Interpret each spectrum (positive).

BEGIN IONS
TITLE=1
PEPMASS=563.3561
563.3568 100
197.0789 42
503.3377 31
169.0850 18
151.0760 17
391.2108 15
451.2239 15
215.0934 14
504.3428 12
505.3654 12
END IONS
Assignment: Best ion formula, uncertain: C30H52NaO8+. Observed at 9.5 min.

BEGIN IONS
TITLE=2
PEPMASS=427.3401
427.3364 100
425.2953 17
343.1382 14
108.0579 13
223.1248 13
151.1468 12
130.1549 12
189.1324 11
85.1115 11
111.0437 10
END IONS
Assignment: Unassigned. Observed at 8.9 min.

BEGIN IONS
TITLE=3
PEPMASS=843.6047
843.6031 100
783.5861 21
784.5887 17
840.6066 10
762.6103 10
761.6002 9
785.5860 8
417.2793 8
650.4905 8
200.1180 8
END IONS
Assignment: Mass differences fit C2H4O2 to 783.5861. Observed at 11.5 min.

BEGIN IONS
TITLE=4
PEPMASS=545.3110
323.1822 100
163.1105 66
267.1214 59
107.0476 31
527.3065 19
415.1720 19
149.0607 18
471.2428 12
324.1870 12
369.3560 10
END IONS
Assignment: Best ion formula, uncertain: C31H45O8+. Confidence 0.85. Observed at 8.5 min.
Annotated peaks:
107.0476 = C7H7O+
163.1105 = C11H15O+
267.1214 = C14H19O5+
323.1822 = C18H27O5+
415.1720 = C23H27O7+ (C8H18O lost)
Candidates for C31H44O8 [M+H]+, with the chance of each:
CC(C)(C)c1cc(CCC(=O)OCC(CO)(CO)COC(=O)CCc2ccc(O)c(C(C)(C)C)c2)ccc1O 0.29
other 0.71

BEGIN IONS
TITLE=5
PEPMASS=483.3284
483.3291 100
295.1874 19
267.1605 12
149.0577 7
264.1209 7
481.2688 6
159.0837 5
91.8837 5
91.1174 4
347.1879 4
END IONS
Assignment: Unassigned. Observed at 8.2 min.

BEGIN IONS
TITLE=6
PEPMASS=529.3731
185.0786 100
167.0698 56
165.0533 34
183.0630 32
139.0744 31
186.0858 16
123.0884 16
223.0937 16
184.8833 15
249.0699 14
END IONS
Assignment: Best ion formula, uncertain: C29H53O8+. This ion alone may not settle the call. Some main peaks are unassigned, so the spectrum may be mixed. Observed at 9.5 min.

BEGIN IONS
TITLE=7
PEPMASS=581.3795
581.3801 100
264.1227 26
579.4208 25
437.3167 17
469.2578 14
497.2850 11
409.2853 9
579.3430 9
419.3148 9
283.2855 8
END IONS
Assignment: No confident match or formula. Observed at 10.5 min.

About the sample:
Organism listed for the study: Homo sapiens
Acquired on: maXis
Preparation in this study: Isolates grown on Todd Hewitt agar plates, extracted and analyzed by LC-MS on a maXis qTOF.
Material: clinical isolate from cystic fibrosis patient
Medium: Todd Hewitt agar
Dataset: CF Strains Todd Hewitt Agar
Tags: Cystic fibrosis, bacterial isolates
